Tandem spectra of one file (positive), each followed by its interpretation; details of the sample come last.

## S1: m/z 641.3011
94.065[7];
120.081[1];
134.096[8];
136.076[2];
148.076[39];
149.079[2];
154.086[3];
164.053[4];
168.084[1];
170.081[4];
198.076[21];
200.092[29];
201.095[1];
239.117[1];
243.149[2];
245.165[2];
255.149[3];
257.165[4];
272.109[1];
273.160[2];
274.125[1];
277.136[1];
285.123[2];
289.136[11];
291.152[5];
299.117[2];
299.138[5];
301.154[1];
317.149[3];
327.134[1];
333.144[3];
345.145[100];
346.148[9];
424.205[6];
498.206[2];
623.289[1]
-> Low-mass fragments fit 134.096 C9H12N+, 94.065 C6H8N+. No formula scored well. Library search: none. Retention time: 3.0 min.

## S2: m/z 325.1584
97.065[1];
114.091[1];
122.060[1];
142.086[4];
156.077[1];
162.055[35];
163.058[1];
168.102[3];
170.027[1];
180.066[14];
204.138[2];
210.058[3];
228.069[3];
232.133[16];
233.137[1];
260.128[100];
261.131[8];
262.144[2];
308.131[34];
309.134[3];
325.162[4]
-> Candidate ion formulas, none certain: C16H25N2O3S+ (score 0.89, explains 94%). If right, neutral C16H24N2O3S, [M+H]+. If C16H25N2O3S+: fragments: 308.131 C16H22NO3S+, 260.128 C15H18NO3+, 232.133 C14H18NO2+, 180.066 C9H10NO3+, 162.055 C9H8NO2+. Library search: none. Retention time: 3.0 min.

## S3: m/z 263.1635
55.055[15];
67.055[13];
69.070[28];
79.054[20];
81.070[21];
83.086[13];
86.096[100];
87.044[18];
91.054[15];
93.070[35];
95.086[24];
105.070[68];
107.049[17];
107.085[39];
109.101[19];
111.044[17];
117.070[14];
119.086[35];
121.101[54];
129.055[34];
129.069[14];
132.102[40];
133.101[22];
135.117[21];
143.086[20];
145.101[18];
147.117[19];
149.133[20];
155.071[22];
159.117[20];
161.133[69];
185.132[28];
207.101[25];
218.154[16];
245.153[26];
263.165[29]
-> Mass differences fit H2O to 245.153, C4H8 to 207.101. Low-mass fragments fit 161.133 C12H17+, 159.117 C12H15+, 155.071 C8H11O3+, 149.133 C11H17+, 147.117 C11H15+, 145.101 C11H13+, 143.086 C11H11+, 135.117 C10H15+, 133.101 C10H13+, 129.069 C10H9+, 121.101 C9H13+, 119.086 C9H11+, 117.070 C9H9+, 111.044 C6H7O2+, 109.101 C8H13+, 107.085 C8H11+, 107.049 C7H7O+, 105.070 C8H9+, 95.086 C7H11+, 93.070 C7H9+, 91.054 C7H7+, 87.044 C4H7O2+, 86.096 C5H12N+, 83.086 C6H11+, 81.070 C6H9+, 79.054 C6H7+, 69.070 C5H9+, 67.055 C5H7+, 55.055 C4H7+. Possible markers: 86.096 (leucine or isoleucine immonium). No formula scored well. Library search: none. Retention time: 3.1 min.

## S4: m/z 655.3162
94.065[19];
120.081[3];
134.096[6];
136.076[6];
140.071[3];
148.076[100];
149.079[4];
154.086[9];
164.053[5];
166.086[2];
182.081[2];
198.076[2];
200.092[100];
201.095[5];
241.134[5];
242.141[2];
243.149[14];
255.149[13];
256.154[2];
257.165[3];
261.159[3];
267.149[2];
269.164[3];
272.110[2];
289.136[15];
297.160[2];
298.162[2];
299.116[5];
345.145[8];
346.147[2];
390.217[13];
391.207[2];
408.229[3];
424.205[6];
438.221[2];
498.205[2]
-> Low-mass fragments fit 154.086 C8H12NO2+, 136.076 C8H10NO+, 134.096 C9H12N+, 94.065 C6H8N+. No formula scored well. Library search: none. Retention time: 3.0 min.

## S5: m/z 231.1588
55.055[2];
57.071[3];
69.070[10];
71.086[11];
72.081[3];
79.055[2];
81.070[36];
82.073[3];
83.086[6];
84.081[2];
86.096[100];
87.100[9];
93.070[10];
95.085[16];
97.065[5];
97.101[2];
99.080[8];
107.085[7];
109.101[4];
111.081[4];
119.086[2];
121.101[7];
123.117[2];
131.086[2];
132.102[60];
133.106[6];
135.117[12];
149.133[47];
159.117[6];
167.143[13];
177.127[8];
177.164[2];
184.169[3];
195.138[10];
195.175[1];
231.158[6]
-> Mass differences fit 2 H2O to 195.138, CH2O2 + H2O to 167.143. Low-mass fragments fit 99.080 C6H11O+, 95.085 C7H11+, 86.096 C5H12N+, 83.086 C6H11+, 81.070 C6H9+, 71.086 C5H11+, 69.070 C5H9+. Possible markers: 86.096 (leucine or isoleucine immonium). No formula scored well. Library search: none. Retention time: 3.1 min.

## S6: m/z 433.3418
81.070[9] "C6H9+";
83.086[4] "C6H11+";
93.070[4];
95.085[9] "C7H11+";
107.085[8] "C8H11+";
109.101[9] "C8H13+";
119.085[4] "C9H11+";
121.101[7] "C9H13+";
133.101[5] "C10H13+";
135.117[11] "C10H15+";
147.117[10] "C11H15+";
149.133[10] "C11H17+";
161.132[9] "C12H17+";
163.148[7] "C12H19+";
175.148[7] "C13H19+";
193.122[4];
195.138[5] "C12H19O2+";
201.164[6] "C15H21+";
207.138[4];
215.180[10] "C16H23+";
221.154[7] "C14H21O2+";
229.195[4];
243.210[4] "C18H27+";
247.169[9] "C16H23O2+";
261.185[6] "C17H25O2+";
275.200[5] "C18H27O2+";
311.272[4];
321.257[5] "C24H33+";
339.268[6] "C24H35O+ loss of C2H10N2O2";
357.279[61] "C24H37O2+ loss of C2H8N2O";
358.282[8];
374.305[100] "C24H40NO2+ loss of C2H5NO";
375.309[12];
392.316[87] "C24H42NO3+ loss of C2H3N";
393.319[10];
410.326[6]
-> Ion formula probably C26H45N2O3+. Another ion of the same compound would help confirm this. Retention time: 3.1 min.

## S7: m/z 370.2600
67.055[44] "C5H7+";
79.054[39] "C6H7+";
81.070[45] "C6H9+";
89.060[37];
91.054[65] "C7H7+";
93.070[57] "C7H9+";
94.065[72];
95.049[25] "C6H7O+";
95.086[42] "C7H11+";
105.070[50] "C8H9+";
107.085[38] "C8H11+";
109.101[23] "C8H13+";
111.080[24] "C7H11O+";
117.070[46] "C9H9+";
119.086[59] "C9H11+";
121.101[34] "C9H13+";
129.070[27] "C10H9+";
130.065[21];
131.086[40] "C10H11+";
133.086[21];
133.101[100] "C10H13+";
135.080[21] "C9H11O+";
137.060[21] "C8H9O2+";
139.075[49] "C8H11O2+";
143.086[39] "C11H11+";
145.101[36] "C11H13+";
147.117[29] "C11H15+";
148.076[67];
157.101[24] "C12H13+";
159.117[21] "C12H15+";
161.096[92] "C11H13O+";
171.117[29] "C13H15+";
179.106[38] "C11H15O2+";
189.127[33] "C13H17O+";
200.092[97] "C9H14NO4+";
299.201[26] "C20H27O2+ loss of H9NO3"
-> Ion formula probably C20H36NO5+. This scan alone may not settle the call. Retention time: 3.2 min.

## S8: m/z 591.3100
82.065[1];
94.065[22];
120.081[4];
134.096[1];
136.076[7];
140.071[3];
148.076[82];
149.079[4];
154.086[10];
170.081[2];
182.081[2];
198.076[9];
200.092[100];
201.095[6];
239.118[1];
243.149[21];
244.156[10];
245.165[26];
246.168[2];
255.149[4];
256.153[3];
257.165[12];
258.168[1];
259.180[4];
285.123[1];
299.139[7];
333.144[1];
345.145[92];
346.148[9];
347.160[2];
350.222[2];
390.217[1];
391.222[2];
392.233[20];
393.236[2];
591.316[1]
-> Low-mass fragments fit 154.086 C8H12NO2+, 136.076 C8H10NO+, 94.065 C6H8N+. No formula scored well. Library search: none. Retention time: 3.1 min.

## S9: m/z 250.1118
69.070[13] "C5H9+";
134.046[3];
165.023[2];
182.050[100] "C6H8N5S+ loss of C5H8";
183.053[3];
194.049[16] "C7H8N5S+ loss of C4H8";
250.112[54] "C11H16N5S+ precursor"
-> [M+H]+ of C11H15N5S; best candidate, uncertain: N-(3-methylbut-2-enyl)-2-methylsulfanyl-7H-purin-6-amine, CSc1nc(NCC=C(C)C)c2[nH]cnc2n1. Retention time: 3.0 min.
Ranked candidates for C11H15N5S [M+H]+: N-(3-methylbut-2-enyl)-2-methylsulfanyl-7H-purin-6-amine, CSc1nc(NCC=C(C)C)c2[nH]cnc2n1 0.62; something else 0.38

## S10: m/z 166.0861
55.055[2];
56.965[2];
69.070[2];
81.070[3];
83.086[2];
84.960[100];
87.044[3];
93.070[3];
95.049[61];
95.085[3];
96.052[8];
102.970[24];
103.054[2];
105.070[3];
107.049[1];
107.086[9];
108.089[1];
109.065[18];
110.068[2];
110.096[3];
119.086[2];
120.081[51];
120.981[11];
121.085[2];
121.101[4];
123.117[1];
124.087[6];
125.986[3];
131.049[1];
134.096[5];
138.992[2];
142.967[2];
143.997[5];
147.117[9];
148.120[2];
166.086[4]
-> Ion formula C9H12NO2+; adduct and structure open. Retention time: 2.9 min.

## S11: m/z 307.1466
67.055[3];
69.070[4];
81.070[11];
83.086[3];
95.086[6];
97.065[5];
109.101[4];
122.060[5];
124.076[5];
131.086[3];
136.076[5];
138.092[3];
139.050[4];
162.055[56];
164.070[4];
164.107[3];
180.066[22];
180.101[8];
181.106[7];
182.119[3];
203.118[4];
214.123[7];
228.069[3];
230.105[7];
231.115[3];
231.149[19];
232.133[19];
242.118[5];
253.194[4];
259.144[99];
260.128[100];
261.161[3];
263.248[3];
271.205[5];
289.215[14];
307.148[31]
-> Mass differences fit CH4S to 259.144. Low-mass fragments fit 122.060 C7H8NO+, 95.086 C7H11+, 81.070 C6H9+. No formula scored well. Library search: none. Retention time: 3.0 min.

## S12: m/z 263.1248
55.055[4] "C4H7+";
69.034[5] "C4H5O+";
69.070[9] "C5H9+";
79.054[10] "C6H7+";
81.070[5] "C6H9+";
83.049[5] "C5H7O+";
91.054[7] "C7H7+";
93.070[12] "C7H9+";
95.049[4] "C6H7O+";
95.086[5] "C7H11+";
99.044[12] "C5H7O2+";
105.070[14] "C8H9+";
107.049[9] "C7H7O+";
107.086[8] "C8H11+";
109.065[4] "C7H9O+";
111.044[11] "C6H7O2+";
117.070[7] "C9H9+";
119.086[14] "C9H11+";
121.101[10] "C9H13+";
129.055[14] "C6H9O3+";
129.069[6];
131.085[4];
133.101[4];
135.117[3];
143.086[8];
145.101[7];
147.081[3];
155.070[11] "C8H11O3+";
157.101[4];
159.117[7];
161.133[29];
185.133[11];
203.143[3];
207.102[12];
245.153[8];
263.125[100] "C10H19N2O6+ precursor"
-> Ion formula probably C10H19N2O6+. This spectrum alone may not be enough to confirm it. Retention time: 3.2 min.

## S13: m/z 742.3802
94.065[14] "C6H8N+";
120.081[2];
130.065[10] "C9H8N+";
136.076[5] "C8H10NO+";
140.070[3];
142.086[3];
148.076[100] "C9H10NO+";
149.079[5];
150.092[2];
154.086[8] "C8H12NO2+";
200.092[91] "C9H14NO4+";
201.095[4];
226.217[2];
231.149[8] "C14H19N2O+";
235.123[3];
241.134[2];
243.149[34] "C15H19N2O+";
244.153[3];
249.139[5] "C17H17N2+";
255.149[16] "C16H19N2O+";
256.154[2];
261.159[2];
273.159[6] "C16H21N2O2+";
345.145[4] "C18H21N2O5+";
346.148[3];
347.160[4];
360.208[3];
372.207[24];
373.213[3];
378.218[10] "C23H28N3O2+";
383.200[2];
390.218[19] "C24H28N3O2+";
391.222[2];
408.228[3];
507.276[9];
577.302[2]
-> Ion formula probably C41H52N5O8+. Retention time: 3.2 min.

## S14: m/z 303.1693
120.081[1];
124.076[4] "C7H10NO+";
134.097[1];
138.091[1];
148.076[6] "C9H10NO+";
166.086[15] "C9H12NO2+";
174.092[2];
180.102[2];
202.123[1];
214.110[1];
215.118[2];
215.153[1];
226.124[3];
228.125[3];
229.133[1];
230.141[5];
231.149[1];
243.149[91] "C15H19N2O+ loss of C2H4O2";
244.153[6];
255.149[1];
257.164[2];
267.149[2];
274.131[1];
275.175[1];
285.159[5] "C17H21N2O2+ loss of H2O";
286.141[1];
288.146[1];
303.170[100] "C17H23N2O3+ precursor"
-> [M+H]+ of C17H22N2O3; a weak lead is CCC1=C(C)C(=O)NC1=Cc1[nH]c(C)c(CCC(=O)O)c1C or something close to it. Likely class: Tetrapyrroles and derivatives. Retention time: 3.2 min.
Ranked candidates for C17H22N2O3 [M+H]+: CCC1=C(C)C(=O)NC1=Cc1[nH]c(C)c(CCC(=O)O)c1C 0.29; CCC1=C(CC)C(=Cc2[nH]cc(CCC(=O)O)c2C)NC1=O 0.05; CCC1=C(C)C(=O)NC1=Cc1cc(C)c(CCCC(=O)O)[nH]1 0.04; something else 0.62

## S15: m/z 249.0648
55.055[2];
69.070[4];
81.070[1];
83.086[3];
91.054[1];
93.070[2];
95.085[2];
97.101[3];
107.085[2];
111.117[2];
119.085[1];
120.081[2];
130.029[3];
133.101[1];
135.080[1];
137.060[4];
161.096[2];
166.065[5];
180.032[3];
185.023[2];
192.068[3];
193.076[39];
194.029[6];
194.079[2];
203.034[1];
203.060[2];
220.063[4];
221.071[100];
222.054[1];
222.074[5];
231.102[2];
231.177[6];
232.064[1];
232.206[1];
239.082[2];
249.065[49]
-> Likely calcium adduct ion: CaC9H13N4O2+. Retention time: 3.0 min.

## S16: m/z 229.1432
67.055[7] "C5H7+";
69.070[7] "C5H9+";
79.054[4] "C6H7+";
81.070[14] "C6H9+";
85.065[3];
91.054[13] "C7H7+";
93.070[3];
95.049[6] "C6H7O+";
95.085[3];
97.065[10] "C6H9O+";
99.080[6] "C6H11O+";
105.070[10] "C8H9+";
107.049[2];
107.085[3];
109.065[6] "C7H9O+";
109.101[2];
113.060[7] "C6H9O2+";
116.071[2];
119.086[15] "C9H11+";
121.101[4] "C9H13+";
123.117[8] "C9H15+";
129.070[5] "C10H9+";
131.086[4];
133.101[10] "C10H13+ loss of C2H8O4";
147.117[100] "C11H15+ loss of CH6O4";
148.120[4];
149.096[6] "C10H13O+ loss of C2H8O3";
157.101[34] "C12H13+ loss of H8O4";
165.127[23] "C11H17O+ loss of CH2O2 + H2O";
175.112[71] "C12H15O+ loss of 3 H2O";
176.115[3];
193.122[89] "C12H17O2+ loss of 2 H2O";
194.125[6];
211.133[8] "C12H19O3+ loss of H2O";
212.201[9];
229.143[64] "C12H21O4+ precursor"
-> Likely the lipid FA 12:2;O2 (C12H20O4, [M+H]+). Retention time: 3.0 min.

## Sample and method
Source given for the study: environmental samples
Acquired on: Q Exactive
Preparation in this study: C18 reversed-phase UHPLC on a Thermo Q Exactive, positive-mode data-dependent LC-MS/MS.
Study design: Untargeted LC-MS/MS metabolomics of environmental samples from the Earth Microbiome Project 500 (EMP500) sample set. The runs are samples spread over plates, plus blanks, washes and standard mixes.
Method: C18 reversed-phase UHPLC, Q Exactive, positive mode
Title: EMP 500 Metabolomics
